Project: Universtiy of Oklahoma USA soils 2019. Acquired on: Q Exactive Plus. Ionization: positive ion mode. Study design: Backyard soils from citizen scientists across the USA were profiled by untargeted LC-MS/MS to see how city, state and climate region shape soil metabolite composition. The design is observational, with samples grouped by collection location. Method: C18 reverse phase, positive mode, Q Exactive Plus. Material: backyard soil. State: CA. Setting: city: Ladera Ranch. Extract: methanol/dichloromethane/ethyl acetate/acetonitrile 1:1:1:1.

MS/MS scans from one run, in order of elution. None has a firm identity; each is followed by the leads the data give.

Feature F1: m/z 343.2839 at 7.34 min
"55.055","0.410" <C4H7+> | "57.071","0.615" <C4H9+> | "67.055","0.580" <C5H7+> | "69.070","0.719" <C5H9+> | "71.086","0.407" <C5H11+> | "81.070","0.826" <C6H9+> | "83.086","0.523" <C6H11+> | "85.102","0.175" <C6H13+> | "93.070","0.330" <C7H9+> | "95.086","0.836" <C7H11+>
"97.065","0.193" <C6H9O+> | "97.101","0.357" <C7H13+> | "107.086","0.319" <C8H11+> | "109.101","0.439" <C8H13+> | "121.101","0.341" <C9H13+> | "123.117","0.210" <C9H15+> | "135.117","0.367" <C10H15+> | "149.132","0.202" <C11H17+ (C9H22O4 lost)> | "279.268","0.266" <C19H35O+ (CH2O2 + H2O lost)> | "289.252","0.183" <C20H33O+ (3 H2O lost)>
"307.262","0.347" <C20H35O2+ (2 H2O lost)> | "343.284","1.000" <C20H39O4+ (precursor)>
ID: Tentatively Eicosanedioic acid, O=C(O)CCCCCCCCCCCCCCCCCCC(=O)O or a related isomer (C20H38O4, [M+H]+). Estimated probability 0.51.
Ranked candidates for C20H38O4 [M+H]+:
- Eicosanedioic acid, O=C(O)CCCCCCCCCCCCCCCCCCC(=O)O (42%)
- none of these (58%)

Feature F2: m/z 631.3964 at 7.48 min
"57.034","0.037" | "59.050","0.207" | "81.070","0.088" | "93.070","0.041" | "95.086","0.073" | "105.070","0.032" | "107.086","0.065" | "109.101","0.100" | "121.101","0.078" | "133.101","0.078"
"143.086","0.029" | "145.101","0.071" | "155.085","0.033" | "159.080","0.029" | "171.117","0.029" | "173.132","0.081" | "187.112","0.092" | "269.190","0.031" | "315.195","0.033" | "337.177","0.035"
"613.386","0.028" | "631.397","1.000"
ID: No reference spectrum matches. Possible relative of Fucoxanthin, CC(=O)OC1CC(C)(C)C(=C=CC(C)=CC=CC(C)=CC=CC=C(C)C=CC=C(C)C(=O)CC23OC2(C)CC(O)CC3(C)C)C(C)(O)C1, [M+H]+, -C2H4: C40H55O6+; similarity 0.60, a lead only. Ranked ion formulas (unconfirmed): C33H60O9P+ (96% of fragment height); C35H55N2O8+ (96% of fragment height). Neutral losses: H2O to 613.386. Low-mass fragments fit 173.132 C13H17+, 171.117 C13H15+, 145.101 C11H13+, 143.086 C11H11+, 133.101 C10H13+, 121.101 C9H13+, 109.101 C8H13+, 107.086 C8H11+, 105.070 C8H9+, 95.086 C7H11+, 93.070 C7H9+, 81.070 C6H9+, 59.050 C3H7O+, 57.034 C3H5O+.

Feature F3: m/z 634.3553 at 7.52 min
"59.050","0.051" <C3H7O+> | "91.055","0.081" <C7H7+> | "93.070","0.071" <C7H9+> | "105.070","0.079" <C8H9+> | "107.086","0.070" <C8H11+> | "117.070","0.055" <C9H9+> | "119.085","0.094" <C9H11+> | "121.101","0.050" <C9H13+> | "131.085","0.102" <C10H11+> | "133.101","0.083" <C10H13+>
"147.116","0.052" <C11H15+> | "202.159","0.051" <C14H20N+> | "214.158","0.134" <C15H20N+> | "215.142","0.062" <C15H19O+> | "233.153","0.076" <C15H21O2+> | "242.153","0.057" <C16H20NO+> | "260.164","0.256" <C16H22NO2+> | "278.174","0.096" <C14H22N4O2+•> | "320.184","0.053" | "402.188","0.054"
"574.333","0.073" <C28H44N7O6+ (C2H4O2 lost)> | "634.353","1.000" <C30H48N7O8+ (precursor)>
ID: Best ion formula, uncertain: C30H48N7O8+. The call may need more than this one scan. Estimated probability 0.63.

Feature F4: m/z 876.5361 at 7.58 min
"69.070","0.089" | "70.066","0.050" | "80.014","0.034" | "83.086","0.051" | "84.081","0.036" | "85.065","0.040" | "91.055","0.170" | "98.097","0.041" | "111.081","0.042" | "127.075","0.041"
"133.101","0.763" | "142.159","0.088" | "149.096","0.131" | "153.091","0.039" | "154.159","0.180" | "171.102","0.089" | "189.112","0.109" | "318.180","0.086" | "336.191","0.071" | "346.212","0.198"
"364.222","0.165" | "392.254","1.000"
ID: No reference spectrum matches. No confident formula. Low-mass fragments fit 171.102 C9H15O3+, 154.159 C10H20N+, 149.096 C10H13O+, 142.159 C9H20N+, 133.101 C10H13+, 91.055 C7H7+, 83.086 C6H11+, 69.070 C5H9+.

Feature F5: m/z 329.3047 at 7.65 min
"55.055","0.186" <C4H7+> | "57.071","0.289" <C4H9+> | "67.055","0.102" <C5H7+> | "69.070","0.288" <C5H9+> | "71.086","0.191" <C5H11+> | "81.070","0.260" <C6H9+> | "83.086","0.197" <C6H11+> | "85.102","0.124" <C6H13+> | "93.070","0.123" <C7H9+> | "95.086","0.185" <C7H11+>
"97.101","0.162" <C7H13+> | "107.086","0.128" <C8H11+> | "109.102","0.128" <C8H13+> | "121.101","0.115" <C9H13+> | "135.117","0.091" <C10H15+ (C10H26O3 lost)> | "171.080","0.163" | "187.112","1.000" | "213.127","0.133" | "227.143","0.085" | "269.189","0.161"
"275.273","0.088" <C20H35+ (3 H2O lost)> | "293.285","0.096" <C20H37O+ (2 H2O lost)>
ID: Likely formula C20H40O3 ([M+H]+, ion C20H41O3+). Likely class: Fatty Acyls. This scan alone may not settle the call. Estimated probability 0.91.
Ranked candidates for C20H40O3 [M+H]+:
- ethyl 9-hydroxyoctadecanoate, CCCCCCCCCC(O)CCCCCCCC(=O)OCC (6%)
- ethyl 10-hydroxyoctadecanoate, CCCCCCCCC(O)CCCCCCCCC(=O)OCC (6%)
- ethyl 12-hydroxyoctadecanoate, CCCCCCC(O)CCCCCCCCCCC(=O)OCC (4%)
- 3-hydroxyeicosanoate, CCCCCCCCCCCCCCCCCC(O)CC(=O)O (3%)
- none of these (81%)

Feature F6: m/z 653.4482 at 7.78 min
"58.066","0.068" <C3H8N+> | "59.050","0.020" | "72.081","0.031" | "73.065","0.020" | "86.097","0.279" <C5H12N+> | "100.112","1.000" <C6H14N+> | "101.060","0.023" | "146.117","0.027" | "154.159","0.031" | "228.159","0.061" <C12H22NO3+>
"285.217","0.039" | "313.248","0.066" <C17H33N2O3+> | "341.243","0.094" <C18H33N2O4+> | "454.326","0.024" | "472.338","0.046" <C24H46N3O6+ (C10H15NO2 lost)> | "625.452","0.182" <C33H61N4O7+ (CO lost)>
ID: Tentatively Sporidesmolide II, CCC(C)C1N=C(O)C(C(C)C)OC(=O)C(CC(C)C)N(C)C(=O)C(C(C)C)N=C(O)C(C(C)C)OC(=O)C(CC(C)C)N=C1O or a related isomer (C34H60N4O8, [M+H]+). Likely class: Peptidomimetics. Estimated probability 0.61.
Ranked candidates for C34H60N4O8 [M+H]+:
- Sporidesmolide II, CCC(C)C1N=C(O)C(C(C)C)OC(=O)C(CC(C)C)N(C)C(=O)C(C(C)C)N=C(O)C(C(C)C)OC(=O)C(CC(C)C)N=C1O (61%)
- CC(C)CC1NC(=O)C(C(C)C)NC(=O)C(C(C)C)OC(=O)C(CC(C)C)N(C)C(=O)C(C(C)C)NC(=O)C(CC(C)C)OC1=O (8%)
- none of these (31%)

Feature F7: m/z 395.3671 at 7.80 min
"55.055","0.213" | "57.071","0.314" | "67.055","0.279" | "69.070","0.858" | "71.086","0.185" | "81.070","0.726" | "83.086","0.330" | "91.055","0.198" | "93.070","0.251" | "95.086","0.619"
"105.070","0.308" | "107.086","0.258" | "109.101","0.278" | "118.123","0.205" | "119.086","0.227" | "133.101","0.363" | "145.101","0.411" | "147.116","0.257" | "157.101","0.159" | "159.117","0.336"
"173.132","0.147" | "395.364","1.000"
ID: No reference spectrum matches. No confident formula. Low-mass fragments fit 159.117 C12H15+, 157.101 C12H13+, 145.101 C11H13+, 133.101 C10H13+, 119.086 C9H11+, 118.123 C6H16NO+, 109.101 C8H13+, 107.086 C8H11+, 105.070 C8H9+, 95.086 C7H11+, 93.070 C7H9+, 91.055 C7H7+, 83.086 C6H11+, 81.070 C6H9+, 71.086 C5H11+, 69.070 C5H9+, 67.055 C5H7+, 57.071 C4H9+.

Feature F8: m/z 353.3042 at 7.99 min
"55.055","0.544" <C4H7+> | "57.071","0.698" <C4H9+> | "67.055","0.711" <C5H7+> | "69.070","0.746" <C5H9+> | "71.086","0.425" <C5H11+> | "79.055","0.258" <C6H7+> | "81.070","0.963" <C6H9+> | "83.086","0.537" <C6H11+> | "85.102","0.237" <C6H13+> | "93.070","0.394" <C7H9+>
"95.086","1.000" <C7H11+> | "97.065","0.209" <C6H9O+> | "97.101","0.438" <C7H13+> | "107.086","0.338" <C8H11+> | "109.101","0.474" <C8H13+> | "121.101","0.399" <C9H13+> | "123.117","0.219" <C9H15+> | "135.117","0.355" <C10H15+> | "139.111","0.149" <C9H15O+> | "149.132","0.198" <C11H17+>
"317.283","0.148" <C22H37O+ (2 H2O lost)> | "335.294","0.260" <C22H39O2+ (H2O lost)>
ID: Probably MG 19:1, C22H42O4, as [M+H-H2O]+. Estimated probability 0.85.
